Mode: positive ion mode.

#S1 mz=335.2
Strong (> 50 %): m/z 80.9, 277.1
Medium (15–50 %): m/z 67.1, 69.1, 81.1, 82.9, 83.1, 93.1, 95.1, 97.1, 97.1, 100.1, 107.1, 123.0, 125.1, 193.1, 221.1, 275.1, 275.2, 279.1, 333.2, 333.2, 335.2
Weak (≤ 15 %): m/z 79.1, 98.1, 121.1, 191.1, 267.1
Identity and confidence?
Tentative composition C17H28NaO5+. The call may need more than this one scan. Retention time: 11.5 min.
Candidates for C17H28O5 [M+Na]+, with the chance of each: Arteether, CCOC1OC2OC3(C)CCC4C(C)CCC(C1C)C24OO3 (6%); C=CCC1(C)C2OC(C)(C)OC2OC1(C)C1COC(C)(C)O1 (4%); something else (90%)

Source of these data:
MS platform: maXis
Study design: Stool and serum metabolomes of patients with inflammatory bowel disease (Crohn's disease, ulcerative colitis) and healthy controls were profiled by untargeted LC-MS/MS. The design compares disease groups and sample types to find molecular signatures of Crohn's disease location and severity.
Sample metadata: run type: blank
Dataset: IBD 200 Human Fecal and Serum Samples 020520
Accession: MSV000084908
